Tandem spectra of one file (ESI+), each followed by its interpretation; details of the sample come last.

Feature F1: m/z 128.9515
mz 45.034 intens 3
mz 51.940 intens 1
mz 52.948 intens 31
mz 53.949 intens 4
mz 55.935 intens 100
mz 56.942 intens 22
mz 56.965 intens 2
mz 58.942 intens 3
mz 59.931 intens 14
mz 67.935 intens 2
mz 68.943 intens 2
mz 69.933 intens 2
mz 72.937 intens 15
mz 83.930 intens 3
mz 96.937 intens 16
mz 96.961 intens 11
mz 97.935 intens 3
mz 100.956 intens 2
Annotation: Likely inorganic or metal-containing ion. Confidence 0.80.

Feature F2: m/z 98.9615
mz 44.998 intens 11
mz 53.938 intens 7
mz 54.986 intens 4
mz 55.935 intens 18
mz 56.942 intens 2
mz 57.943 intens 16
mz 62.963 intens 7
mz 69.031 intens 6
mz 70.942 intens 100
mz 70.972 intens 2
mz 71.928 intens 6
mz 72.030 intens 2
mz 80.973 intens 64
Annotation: Likely inorganic or metal-containing ion. Confidence 0.80.

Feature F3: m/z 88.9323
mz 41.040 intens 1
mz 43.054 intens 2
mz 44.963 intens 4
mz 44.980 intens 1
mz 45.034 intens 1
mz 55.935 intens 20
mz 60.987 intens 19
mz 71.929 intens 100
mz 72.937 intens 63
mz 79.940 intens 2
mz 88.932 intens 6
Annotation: Likely inorganic or metal-containing ion. Confidence 0.80.

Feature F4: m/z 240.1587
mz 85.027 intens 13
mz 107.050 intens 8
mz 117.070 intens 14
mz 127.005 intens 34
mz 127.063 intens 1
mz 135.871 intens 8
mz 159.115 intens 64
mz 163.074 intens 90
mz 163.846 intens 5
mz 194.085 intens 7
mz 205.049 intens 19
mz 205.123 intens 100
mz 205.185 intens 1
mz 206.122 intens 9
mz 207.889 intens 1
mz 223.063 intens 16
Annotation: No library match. Formula: undetermined. Small ions: 107.050 C7H7O+.

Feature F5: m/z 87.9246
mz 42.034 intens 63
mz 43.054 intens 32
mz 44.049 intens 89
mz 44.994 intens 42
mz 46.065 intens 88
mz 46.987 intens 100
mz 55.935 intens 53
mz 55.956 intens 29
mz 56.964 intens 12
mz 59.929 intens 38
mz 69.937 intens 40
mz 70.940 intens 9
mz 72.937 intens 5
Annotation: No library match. Formula: undetermined. Losses from the precursor: CO to 59.929.

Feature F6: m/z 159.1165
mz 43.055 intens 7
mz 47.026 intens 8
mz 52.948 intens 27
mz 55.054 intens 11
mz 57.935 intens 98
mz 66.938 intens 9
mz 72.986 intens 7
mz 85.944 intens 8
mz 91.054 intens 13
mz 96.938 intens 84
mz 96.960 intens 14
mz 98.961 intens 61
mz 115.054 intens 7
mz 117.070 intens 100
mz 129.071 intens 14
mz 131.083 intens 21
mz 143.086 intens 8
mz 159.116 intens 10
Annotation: Ion formula probably C12H15+. This spectrum alone may not be enough to confirm it. Much of the strong signal is not assigned to this ion.

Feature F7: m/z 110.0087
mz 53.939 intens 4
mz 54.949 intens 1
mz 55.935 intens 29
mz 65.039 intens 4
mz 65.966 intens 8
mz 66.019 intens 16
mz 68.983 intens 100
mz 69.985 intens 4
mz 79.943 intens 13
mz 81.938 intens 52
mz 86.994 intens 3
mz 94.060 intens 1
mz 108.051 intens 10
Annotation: Likely inorganic or metal-containing ion. Confidence 0.80.

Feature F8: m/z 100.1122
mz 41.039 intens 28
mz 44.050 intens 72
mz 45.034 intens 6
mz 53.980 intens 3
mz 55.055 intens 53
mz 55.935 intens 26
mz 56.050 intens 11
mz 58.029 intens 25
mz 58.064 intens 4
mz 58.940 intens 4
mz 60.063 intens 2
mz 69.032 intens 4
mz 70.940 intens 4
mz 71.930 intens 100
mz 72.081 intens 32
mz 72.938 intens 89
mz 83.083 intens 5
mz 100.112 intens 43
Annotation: Likely formula C6H13N ([M+H]+, ion C6H14N+).

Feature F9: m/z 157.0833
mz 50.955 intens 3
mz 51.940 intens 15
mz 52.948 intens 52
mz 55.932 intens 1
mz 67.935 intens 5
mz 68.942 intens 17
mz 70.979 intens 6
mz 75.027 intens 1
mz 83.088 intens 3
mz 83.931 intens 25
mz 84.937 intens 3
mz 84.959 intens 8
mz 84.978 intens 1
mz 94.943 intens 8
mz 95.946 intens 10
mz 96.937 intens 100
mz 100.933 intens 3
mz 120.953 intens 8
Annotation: Likely inorganic or metal-containing ion. Confidence 0.80.

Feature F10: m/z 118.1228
mz 42.034 intens 3
mz 44.050 intens 48 C2H6N+ (C4H10O lost)
mz 45.034 intens 26 C2H5O+ (C4H11N lost)
mz 46.066 intens 3
mz 46.988 intens 1
mz 58.066 intens 68 C3H8N+ (C3H8O lost)
mz 59.073 intens 100
mz 67.935 intens 3
mz 71.929 intens 2
mz 72.081 intens 32 C4H10N+ (C2H6O lost)
mz 72.936 intens 8
mz 74.097 intens 15 C4H12N+ (C2H4O lost)
mz 88.036 intens 1
mz 89.939 intens 4
mz 91.054 intens 3
mz 100.112 intens 28 C6H14N+ (H2O lost)
mz 115.054 intens 2
mz 118.122 intens 13 precursor
Annotation: [M+H]+ of C6H15NO, probably N,N-Diethylethanolamine, CCN(CC)CCO. Likely class: Organonitrogen compounds. Confidence 0.80.
Ranked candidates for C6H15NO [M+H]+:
- N,N-Diethylethanolamine, CCN(CC)CCO (0.80)
- not listed (0.20)

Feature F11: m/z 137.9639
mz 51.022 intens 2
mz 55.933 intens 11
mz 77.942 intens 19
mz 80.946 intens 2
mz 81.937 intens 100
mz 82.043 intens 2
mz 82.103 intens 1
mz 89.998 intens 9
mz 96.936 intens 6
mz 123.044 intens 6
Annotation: Likely inorganic or metal-containing ion. Confidence 0.80.

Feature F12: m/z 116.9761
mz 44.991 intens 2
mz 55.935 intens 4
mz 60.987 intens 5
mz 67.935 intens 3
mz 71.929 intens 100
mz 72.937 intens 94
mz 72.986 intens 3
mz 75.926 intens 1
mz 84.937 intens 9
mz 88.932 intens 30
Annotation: Likely inorganic or metal-containing ion. Confidence 0.80.

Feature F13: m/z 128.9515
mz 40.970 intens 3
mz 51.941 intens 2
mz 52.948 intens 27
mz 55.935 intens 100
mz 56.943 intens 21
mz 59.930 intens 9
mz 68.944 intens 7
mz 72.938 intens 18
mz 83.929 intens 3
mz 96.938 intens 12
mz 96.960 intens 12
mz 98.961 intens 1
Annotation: Likely inorganic or metal-containing ion. Confidence 0.80.

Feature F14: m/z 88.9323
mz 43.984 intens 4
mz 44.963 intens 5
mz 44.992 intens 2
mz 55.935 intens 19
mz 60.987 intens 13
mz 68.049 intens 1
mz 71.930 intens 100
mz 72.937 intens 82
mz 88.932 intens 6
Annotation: Likely inorganic or metal-containing ion. Confidence 0.80.

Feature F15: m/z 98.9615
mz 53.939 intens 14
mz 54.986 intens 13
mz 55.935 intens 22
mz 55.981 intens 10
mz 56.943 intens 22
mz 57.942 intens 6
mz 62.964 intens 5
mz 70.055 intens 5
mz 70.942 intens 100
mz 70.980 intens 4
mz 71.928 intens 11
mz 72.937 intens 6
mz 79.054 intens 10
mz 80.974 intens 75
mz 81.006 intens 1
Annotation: Likely inorganic or metal-containing ion. Confidence 0.80.

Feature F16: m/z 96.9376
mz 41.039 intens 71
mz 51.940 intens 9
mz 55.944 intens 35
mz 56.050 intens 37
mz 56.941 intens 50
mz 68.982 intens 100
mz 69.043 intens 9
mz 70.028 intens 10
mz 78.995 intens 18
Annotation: Likely inorganic or metal-containing ion. Confidence 0.80.

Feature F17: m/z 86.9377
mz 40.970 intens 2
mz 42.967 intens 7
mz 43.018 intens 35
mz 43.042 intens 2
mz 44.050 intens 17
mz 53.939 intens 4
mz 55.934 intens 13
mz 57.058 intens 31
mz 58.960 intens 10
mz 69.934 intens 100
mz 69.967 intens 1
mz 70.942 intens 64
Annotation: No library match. Formula: undetermined.

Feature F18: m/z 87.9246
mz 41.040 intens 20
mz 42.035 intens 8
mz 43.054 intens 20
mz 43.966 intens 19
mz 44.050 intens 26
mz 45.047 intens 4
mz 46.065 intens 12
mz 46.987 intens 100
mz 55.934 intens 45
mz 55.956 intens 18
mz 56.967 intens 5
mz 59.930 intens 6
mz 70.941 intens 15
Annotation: Likely inorganic or metal-containing ion. Confidence 0.80.

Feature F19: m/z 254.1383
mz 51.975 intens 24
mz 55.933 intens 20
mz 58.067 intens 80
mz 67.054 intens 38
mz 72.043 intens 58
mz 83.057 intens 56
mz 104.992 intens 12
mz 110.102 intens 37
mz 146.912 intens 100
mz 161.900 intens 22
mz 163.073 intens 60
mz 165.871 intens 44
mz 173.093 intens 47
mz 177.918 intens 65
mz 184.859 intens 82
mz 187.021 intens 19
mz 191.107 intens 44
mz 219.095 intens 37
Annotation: Ion formula probably C13H20NO4+. Much of the strong signal is not assigned to this ion.

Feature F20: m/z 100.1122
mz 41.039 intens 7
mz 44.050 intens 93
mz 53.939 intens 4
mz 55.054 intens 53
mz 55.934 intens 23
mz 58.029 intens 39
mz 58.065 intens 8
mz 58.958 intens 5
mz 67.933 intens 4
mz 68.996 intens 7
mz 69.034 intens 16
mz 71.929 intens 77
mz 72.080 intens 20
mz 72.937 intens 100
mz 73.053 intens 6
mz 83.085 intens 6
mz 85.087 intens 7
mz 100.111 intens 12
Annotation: Likely formula C6H13N ([M+H]+, ion C6H14N+). Much of the strong signal is not assigned to this ion.

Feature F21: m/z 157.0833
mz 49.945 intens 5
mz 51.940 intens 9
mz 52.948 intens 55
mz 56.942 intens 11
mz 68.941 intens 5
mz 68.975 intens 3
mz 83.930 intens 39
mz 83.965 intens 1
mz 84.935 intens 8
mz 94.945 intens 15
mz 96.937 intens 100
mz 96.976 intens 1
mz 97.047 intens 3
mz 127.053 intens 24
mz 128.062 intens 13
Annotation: Likely inorganic or metal-containing ion. Confidence 0.80.

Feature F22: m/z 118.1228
mz 42.033 intens 1
mz 44.050 intens 40 C2H6N+ (C4H10O lost)
mz 45.034 intens 13 C2H5O+ (C4H11N lost)
mz 46.065 intens 4 C2H8N+ (C4H8O lost)
mz 46.987 intens 2
mz 57.057 intens 1
mz 58.066 intens 71 C3H8N+ (C3H8O lost)
mz 59.073 intens 100
mz 60.987 intens 4
mz 71.929 intens 5
mz 72.081 intens 32 C4H10N+ (C2H6O lost)
mz 72.937 intens 17
mz 73.937 intens 1
mz 74.096 intens 12 C4H12N+ (C2H4O lost)
mz 89.940 intens 1
mz 91.054 intens 2
mz 100.112 intens 27 C6H14N+ (H2O lost)
mz 118.122 intens 19 precursor
Annotation: [M+H]+ of C6H15NO, probably N,N-Diethylethanolamine, CCN(CC)CCO. Likely class: Organonitrogen compounds. Confidence 0.80.
Ranked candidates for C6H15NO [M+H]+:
- N,N-Diethylethanolamine, CCN(CC)CCO (0.80)
- not listed (0.20)

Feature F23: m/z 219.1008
mz 43.018 intens 10 C2H3O+
mz 56.965 intens 11
mz 70.942 intens 11
mz 84.959 intens 13
mz 84.995 intens 13
mz 107.049 intens 30 C7H7O+
mz 117.068 intens 30
mz 119.086 intens 13
mz 130.076 intens 15 C10H10+•
mz 144.936 intens 9
mz 145.101 intens 64 C11H13+ (C2H2O3 lost)
mz 155.085 intens 34 C12H11+ (CH2O2 + H2O lost)
mz 163.075 intens 81 C10H11O2+ (C3H4O lost)
mz 172.861 intens 8
mz 173.094 intens 100
mz 191.104 intens 16
mz 204.106 intens 12
mz 219.101 intens 15 precursor
Annotation: Ion formula probably C13H15O3+. This spectrum alone may not be enough to confirm it. Confidence 0.84.
Ranked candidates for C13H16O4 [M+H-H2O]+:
- Ibuprofen carboxy acid, CC(Cc1ccc(C(C)C(=O)O)cc1)C(=O)O (0.30)
- not listed (0.70)

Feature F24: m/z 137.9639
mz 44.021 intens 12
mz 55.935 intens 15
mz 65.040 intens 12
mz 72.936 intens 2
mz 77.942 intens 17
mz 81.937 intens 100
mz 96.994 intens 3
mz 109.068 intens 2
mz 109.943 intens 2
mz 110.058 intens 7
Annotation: Likely inorganic or metal-containing ion. Confidence 0.80.

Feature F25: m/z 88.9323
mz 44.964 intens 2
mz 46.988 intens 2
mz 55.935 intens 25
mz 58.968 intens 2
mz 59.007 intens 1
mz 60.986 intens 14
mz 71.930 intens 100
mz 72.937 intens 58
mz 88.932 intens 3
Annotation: Likely inorganic or metal-containing ion. Confidence 0.80.

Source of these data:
Sample origin: Homo sapiens
MS platform: 6545 Q-TOF LC/MS
Data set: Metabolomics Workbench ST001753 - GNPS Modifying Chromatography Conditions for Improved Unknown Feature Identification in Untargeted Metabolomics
